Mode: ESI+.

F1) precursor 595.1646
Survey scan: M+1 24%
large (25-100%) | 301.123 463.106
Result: Ion formula probably C27H31O15+. A better scan would help confirm this. Estimated probability 0.88. Eluted at 46.1 min. Collision energy 35.
Annotated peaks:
- 301.123 = C21H17O2+

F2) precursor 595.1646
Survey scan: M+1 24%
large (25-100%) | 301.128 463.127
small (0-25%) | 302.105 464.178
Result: Ion formula probably C27H31O15+. A better scan would help confirm this. Estimated probability 0.88. Eluted at 46.1 min. Collision energy 35.
Annotated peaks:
- 301.128 = C14H21O7+

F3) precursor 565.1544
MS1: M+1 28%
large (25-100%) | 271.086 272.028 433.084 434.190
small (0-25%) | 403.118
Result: Ion formula C26H29O14+; adduct and structure open. A better scan would help confirm this. Some main peaks are unassigned, so the spectrum may be mixed. Eluted at 46.2 min. Collision energy 35.

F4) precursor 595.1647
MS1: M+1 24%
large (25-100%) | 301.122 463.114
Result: Ion formula C27H31O15+; adduct and structure open. A better scan would help confirm this. Estimated probability 0.97. Eluted at 46.2 min. Collision energy 35.
Annotated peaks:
- 301.122 = C21H17O2+

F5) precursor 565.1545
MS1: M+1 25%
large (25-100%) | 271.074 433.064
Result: Ion formula C26H29O14+; adduct and structure open. A better scan would help confirm this. Eluted at 46.2 min. Collision energy 35.

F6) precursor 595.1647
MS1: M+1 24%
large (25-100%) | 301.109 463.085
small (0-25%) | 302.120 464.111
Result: Ion formula C27H31O15+; adduct and structure open. A better scan would help confirm this. Eluted at 46.2 min. Collision energy 35.

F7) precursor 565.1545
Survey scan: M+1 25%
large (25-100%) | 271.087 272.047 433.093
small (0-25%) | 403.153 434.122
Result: Ion formula C26H29O14+; adduct and structure open. A better scan would help confirm this. Some main peaks are unassigned, so the spectrum may be mixed. Eluted at 46.2 min. Collision energy 35.

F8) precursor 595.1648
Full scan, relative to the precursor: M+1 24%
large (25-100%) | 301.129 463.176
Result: Ion formula C27H31O15+; adduct and structure open. A better scan would help confirm this. Estimated probability 0.97. Eluted at 46.2 min. Collision energy 35.
Annotated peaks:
- 301.129 = C14H21O7+

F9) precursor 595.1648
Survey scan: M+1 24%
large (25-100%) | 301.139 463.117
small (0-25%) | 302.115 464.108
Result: Ion formula C27H31O15+; adduct and structure open. A better scan would help confirm this. Some main peaks are unassigned, so the spectrum may be mixed. Eluted at 46.2 min. Collision energy 35.

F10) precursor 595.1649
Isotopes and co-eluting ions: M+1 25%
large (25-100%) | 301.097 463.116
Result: Ion formula C27H31O15+; adduct and structure open. A better scan would help confirm this. Some main peaks are unassigned, so the spectrum may be mixed. Eluted at 46.2 min. Collision energy 35.

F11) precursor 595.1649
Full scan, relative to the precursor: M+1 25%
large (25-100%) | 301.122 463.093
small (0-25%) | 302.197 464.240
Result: Ion formula C27H31O15+; adduct and structure open. A better scan would help confirm this. Estimated probability 0.97. Eluted at 46.2 min. Collision energy 35.
Annotated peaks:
- 301.122 = C21H17O2+

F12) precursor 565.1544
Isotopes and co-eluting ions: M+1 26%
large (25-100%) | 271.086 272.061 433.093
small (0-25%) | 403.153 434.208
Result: Ion formula C26H29O14+; adduct and structure open. A better scan would help confirm this. Some main peaks are unassigned, so the spectrum may be mixed. Eluted at 46.2 min. Collision energy 35.

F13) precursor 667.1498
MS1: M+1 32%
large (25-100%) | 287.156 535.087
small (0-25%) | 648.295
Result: Formula candidates: C23H32N4O17P+ (score 0.12, explains 83%). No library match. Eluted at 46.2 min. Collision energy 35.

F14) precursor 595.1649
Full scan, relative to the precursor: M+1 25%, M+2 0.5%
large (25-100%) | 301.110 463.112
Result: Ion formula C27H31O15+; adduct and structure open. A better scan would help confirm this. Eluted at 46.2 min. Collision energy 35.

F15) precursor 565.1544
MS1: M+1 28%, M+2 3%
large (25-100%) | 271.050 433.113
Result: Ion formula probably C26H29O14+. A better scan would help confirm this. Some main peaks are unassigned, so the spectrum may be mixed. Eluted at 46.2 min. Collision energy 35.

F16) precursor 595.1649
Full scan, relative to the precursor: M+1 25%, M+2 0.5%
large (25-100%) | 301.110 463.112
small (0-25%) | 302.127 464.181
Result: Ion formula C27H31O15+; adduct and structure open. A better scan would help confirm this. Eluted at 46.2 min. Collision energy 35.

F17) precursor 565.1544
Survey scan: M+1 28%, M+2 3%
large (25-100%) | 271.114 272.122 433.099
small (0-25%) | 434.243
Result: Ion formula C26H29O14+; adduct and structure open. A better scan would help confirm this. Eluted at 46.3 min. Collision energy 35.

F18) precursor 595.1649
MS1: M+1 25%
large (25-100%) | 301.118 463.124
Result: Ion formula C27H31O15+; adduct and structure open. A better scan would help confirm this. Some main peaks are unassigned, so the spectrum may be mixed. Eluted at 46.3 min. Collision energy 35.

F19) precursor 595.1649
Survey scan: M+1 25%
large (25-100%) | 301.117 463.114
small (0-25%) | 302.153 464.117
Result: Ion formula C27H31O15+; adduct and structure open. A better scan would help confirm this. Some main peaks are unassigned, so the spectrum may be mixed. Eluted at 46.3 min. Collision energy 35.

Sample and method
Listed for the study as a whole: Petroselinum crispum, blank sample
MS platform: LTQ-FT (Thermo Fisher Scientific)
Sample: treatment: cultivation shelf grown; organism: Petroselinum crispum; tissue: shoot
Dataset: LC-MS analysis of parsley
